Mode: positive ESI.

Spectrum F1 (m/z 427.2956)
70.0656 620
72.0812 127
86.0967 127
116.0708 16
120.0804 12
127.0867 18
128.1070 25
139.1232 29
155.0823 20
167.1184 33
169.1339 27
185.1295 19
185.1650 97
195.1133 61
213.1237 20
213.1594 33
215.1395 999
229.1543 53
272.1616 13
Formula candidates: C26H39N2O3+ 0.74. The first would be C26H38N2O3 as [M+H]+. Under C26H39N2O3+: fragments: 229.1543 C11H21N2O3+, 215.1395 C10H19N2O3+, 195.1133 C10H15N2O2+, 185.1650 C10H21N2O+, 86.0967 C5H12N+, 72.0812 C4H10N+, 70.0656 C4H8N+. Eluted at 235 s.

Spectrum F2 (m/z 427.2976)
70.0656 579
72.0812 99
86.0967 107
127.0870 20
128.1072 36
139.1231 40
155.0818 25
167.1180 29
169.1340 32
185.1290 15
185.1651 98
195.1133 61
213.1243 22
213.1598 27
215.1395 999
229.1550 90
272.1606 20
Small ions: 86.0967 C5H12N+, 72.0812 C4H10N+, 70.0656 C4H8N+. Commonly read as 70.0656 (proline immonium), though other structures fit. Formula candidates: C26H39N2O3+ 0.25. Eluted at 236 s.

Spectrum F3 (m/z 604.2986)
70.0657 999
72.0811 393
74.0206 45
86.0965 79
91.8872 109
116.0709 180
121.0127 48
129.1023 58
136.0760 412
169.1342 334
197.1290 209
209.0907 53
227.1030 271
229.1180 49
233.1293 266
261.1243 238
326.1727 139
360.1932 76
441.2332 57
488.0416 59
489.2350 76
[M+H]+ of C29H41N5O9; a weak lead is beta-casochemotide-1, CC(C)C(NC(=O)C1CCCN1C(=O)C(N)Cc1ccc(O)cc1)C(=O)NC(CCC(=O)O)C(=O)N1CCCC1C(=O)O or something close to it. Likely class: Polypeptides. Eluted at 237 s.
Peaks: m/z 489.2350 C24H33N4O7+ | m/z 360.1932 C19H26N3O4+ | m/z 261.1243 C14H17N2O3+ | m/z 233.1293 C13H17N2O2+ | m/z 229.1180 C10H17N2O4+ | m/z 227.1030 C10H15N2O4+ | m/z 197.1290 C10H17N2O2+ | m/z 169.1342 C9H17N2O+ | m/z 136.0760 C8H10NO+ | m/z 129.1023 C6H13N2O+ | m/z 121.0127 C3H5O5+ | m/z 116.0709 C5H10NO2+ | m/z 86.0965 C5H12N+ | m/z 72.0811 C4H10N+ | m/z 70.0657 C4H8N+
Ranked candidates for C29H41N5O9 [M+H]+: 0.52 beta-casochemotide-1, CC(C)C(NC(=O)C1CCCN1C(=O)C(N)Cc1ccc(O)cc1)C(=O)NC(CCC(=O)O)C(=O)N1CCCC1C(=O)O | 0.48 none of these

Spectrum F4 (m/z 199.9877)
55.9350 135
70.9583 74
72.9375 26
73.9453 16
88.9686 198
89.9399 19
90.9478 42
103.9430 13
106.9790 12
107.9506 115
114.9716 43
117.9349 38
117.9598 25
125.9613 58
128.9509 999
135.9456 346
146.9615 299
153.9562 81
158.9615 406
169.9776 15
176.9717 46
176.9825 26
Reads as inorganic or metal-containing ion. Eluted at 238 s.

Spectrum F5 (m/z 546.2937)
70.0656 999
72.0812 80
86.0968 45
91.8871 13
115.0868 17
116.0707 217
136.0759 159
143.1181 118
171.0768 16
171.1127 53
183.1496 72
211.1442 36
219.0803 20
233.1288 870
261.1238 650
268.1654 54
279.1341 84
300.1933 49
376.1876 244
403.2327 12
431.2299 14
[M+H]+ of C27H39N5O7; a weak lead is CC(N)C(=O)NC(C(=O)N1CCCC1C(=O)NC(Cc1ccc(O)cc1)C(=O)N1CCCC1C(=O)O)C(C)C or something close to it. Likely class: Polypeptides. Eluted at 241 s.
Peaks: m/z 376.1876 C19H26N3O5+ | m/z 279.1341 C14H19N2O4+ | m/z 268.1654 C13H22N3O3+ | m/z 261.1238 C14H17N2O3+ | m/z 233.1288 C13H17N2O2+ | m/z 183.1496 C10H19N2O+ | m/z 171.1127 C8H15N2O2+ | m/z 143.1181 C7H15N2O+ | m/z 136.0759 C8H10NO+ | m/z 116.0707 C5H10NO2+ | m/z 86.0968 C5H12N+ | m/z 72.0812 C4H10N+ | m/z 70.0656 C4H8N+
Ranked candidates for C27H39N5O7 [M+H]+: 0.58 CC(N)C(=O)NC(C(=O)N1CCCC1C(=O)NC(Cc1ccc(O)cc1)C(=O)N1CCCC1C(=O)O)C(C)C | 0.42 none of these

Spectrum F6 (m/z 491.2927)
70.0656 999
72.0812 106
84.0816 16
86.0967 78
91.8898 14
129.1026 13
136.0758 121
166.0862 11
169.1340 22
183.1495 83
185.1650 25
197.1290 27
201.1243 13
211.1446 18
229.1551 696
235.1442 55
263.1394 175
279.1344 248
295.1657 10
Small ions: 136.0758 C8H10NO+, 86.0967 C5H12N+, 72.0812 C4H10N+, 70.0656 C4H8N+. Commonly read as 70.0656 (proline immonium), though other structures fit. Eluted at 245 s.

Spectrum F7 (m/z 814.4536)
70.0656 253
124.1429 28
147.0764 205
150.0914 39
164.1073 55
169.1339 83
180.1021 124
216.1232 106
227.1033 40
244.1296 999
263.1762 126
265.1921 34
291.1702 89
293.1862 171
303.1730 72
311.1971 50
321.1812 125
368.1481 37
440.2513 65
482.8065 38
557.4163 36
Small ions: 169.1339 C9H17N2O+, 164.1073 C10H14NO+, 147.0764 C5H11N2O3+, 70.0656 C4H8N+. Commonly read as 70.0656 (proline immonium), though other structures fit. Eluted at 248 s.

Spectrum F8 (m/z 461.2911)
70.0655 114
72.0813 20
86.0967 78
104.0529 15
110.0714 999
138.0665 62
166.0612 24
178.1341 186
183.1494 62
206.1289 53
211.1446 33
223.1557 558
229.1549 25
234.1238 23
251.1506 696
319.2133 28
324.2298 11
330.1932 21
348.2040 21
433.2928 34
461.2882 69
Small ions: 138.0665 C6H8N3O+, 110.0714 C5H8N3+, 86.0967 C5H12N+, 70.0655 C4H8N+. Commonly read as 110.0714 (histidine immonium), though other structures fit. Eluted at 253 s.

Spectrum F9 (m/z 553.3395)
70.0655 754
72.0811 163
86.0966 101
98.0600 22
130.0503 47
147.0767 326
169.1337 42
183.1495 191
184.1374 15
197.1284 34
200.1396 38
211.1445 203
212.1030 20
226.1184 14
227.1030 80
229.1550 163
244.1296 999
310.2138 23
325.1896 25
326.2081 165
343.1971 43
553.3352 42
Small ions: 147.0767 C5H11N2O3+, 86.0966 C5H12N+, 72.0811 C4H10N+, 70.0655 C4H8N+. Commonly read as 70.0655 (proline immonium), though other structures fit. Formula candidates: C31H45N4O5+ 0.22. Eluted at 253 s.

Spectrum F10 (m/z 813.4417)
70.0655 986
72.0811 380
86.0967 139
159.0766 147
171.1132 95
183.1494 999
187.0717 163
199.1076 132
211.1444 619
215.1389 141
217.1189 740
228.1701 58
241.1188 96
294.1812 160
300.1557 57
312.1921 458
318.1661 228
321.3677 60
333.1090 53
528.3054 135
Small ions: 171.1132 C8H15N2O2+, 159.0766 C6H11N2O3+, 86.0967 C5H12N+, 72.0811 C4H10N+, 70.0655 C4H8N+. Commonly read as 70.0655 (proline immonium), though other structures fit. Eluted at 254 s.

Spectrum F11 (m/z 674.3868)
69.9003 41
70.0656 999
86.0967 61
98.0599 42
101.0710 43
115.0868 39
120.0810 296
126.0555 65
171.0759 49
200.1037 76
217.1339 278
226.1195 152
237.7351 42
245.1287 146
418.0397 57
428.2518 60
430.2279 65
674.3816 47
Ion C33H52N7O8+, likely [M+H]+ of C33H51N7O8; structure open. A better scan would help confirm this. Eluted at 255 s.
Peaks: m/z 674.3816 C33H52N7O8+ precursor | m/z 428.2518 C19H34N5O6+ | m/z 245.1287 C14H17N2O2+ | m/z 226.1195 C10H16N3O3+ | m/z 217.1339 C13H17N2O+ | m/z 200.1037 C8H14N3O3+ | m/z 171.0759 C7H11N2O3+ | m/z 126.0555 C6H8NO2+ | m/z 120.0810 C8H10N+ | m/z 101.0710 C4H9N2O+ | m/z 98.0599 C5H8NO+ | m/z 86.0967 C5H12N+ | m/z 70.0656 C4H8N+

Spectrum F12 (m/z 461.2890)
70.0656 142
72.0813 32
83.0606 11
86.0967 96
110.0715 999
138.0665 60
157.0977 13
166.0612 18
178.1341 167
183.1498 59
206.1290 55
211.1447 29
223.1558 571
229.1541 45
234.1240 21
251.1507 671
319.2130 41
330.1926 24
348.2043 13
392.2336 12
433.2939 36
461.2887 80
Small ions: 138.0665 C6H8N3O+, 110.0715 C5H8N3+, 86.0967 C5H12N+, 70.0656 C4H8N+. Commonly read as 110.0715 (histidine immonium), though other structures fit. Eluted at 255 s.

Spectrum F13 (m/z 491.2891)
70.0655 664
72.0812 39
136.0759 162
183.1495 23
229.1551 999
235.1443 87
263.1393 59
Tentative composition C25H39N4O6+. Eluted at 256 s.
Peaks: m/z 263.1393 C14H19N2O3+ | m/z 235.1443 C13H19N2O2+ | m/z 229.1551 C11H21N2O3+ | m/z 136.0759 C8H10NO+ | m/z 70.0655 C4H8N+

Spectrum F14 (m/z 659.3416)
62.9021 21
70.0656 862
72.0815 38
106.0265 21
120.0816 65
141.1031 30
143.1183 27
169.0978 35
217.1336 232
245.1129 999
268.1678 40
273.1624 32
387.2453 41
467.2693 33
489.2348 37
[M+H]+ of C32H46N6O9; a weak lead is CC(NC(=O)C(N)C(C)C)C(=O)N1CCCC1C(=O)NC(Cc1ccccc1)C(=O)N1CCCC1C(=O)NC(CCC(=O)O)C(=O)O or something close to it. Likely class: Carboxylic acids and derivatives. Eluted at 256 s.
Peaks: m/z 387.2453 C14H35N4O8+ | m/z 245.1129 C10H17N2O5+ | m/z 217.1336 C13H17N2O+ | m/z 120.0816 C8H10N+ | m/z 70.0656 C4H8N+
Ranked candidates for C32H46N6O9 [M+H]+: 0.65 CC(NC(=O)C(N)C(C)C)C(=O)N1CCCC1C(=O)NC(Cc1ccccc1)C(=O)N1CCCC1C(=O)NC(CCC(=O)O)C(=O)O | 0.35 none of these

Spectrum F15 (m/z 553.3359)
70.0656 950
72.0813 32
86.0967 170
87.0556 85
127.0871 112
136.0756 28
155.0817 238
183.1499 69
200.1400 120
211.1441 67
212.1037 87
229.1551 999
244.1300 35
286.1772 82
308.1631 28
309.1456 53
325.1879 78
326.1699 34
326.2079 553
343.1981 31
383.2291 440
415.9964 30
Ion C26H45N6O7+, likely [M+H]+ of C26H44N6O7; structure open. Eluted at 258 s.
Peaks: m/z 383.2291 C18H31N4O5+ | m/z 326.2079 C16H28N3O4+ | m/z 325.1879 C15H25N4O4+ | m/z 309.1456 C15H21N2O5+ | m/z 286.1772 C13H24N3O4+ | m/z 229.1551 C11H21N2O3+ | m/z 212.1037 C9H14N3O3+ | m/z 211.1441 C11H19N2O2+ | m/z 200.1400 C9H18N3O2+ | m/z 183.1499 C10H19N2O+ | m/z 155.0817 C7H11N2O2+ | m/z 127.0871 C6H11N2O+ | m/z 87.0556 C3H7N2O+ | m/z 86.0967 C5H12N+ | m/z 70.0656 C4H8N+

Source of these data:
Source: Eggerthella sp
Acquired on: Q Exactive
Method: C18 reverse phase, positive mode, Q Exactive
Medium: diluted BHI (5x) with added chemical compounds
Extract: methanol-water (1:1)
Setting: anaerobic culture
Time: 120 h
Data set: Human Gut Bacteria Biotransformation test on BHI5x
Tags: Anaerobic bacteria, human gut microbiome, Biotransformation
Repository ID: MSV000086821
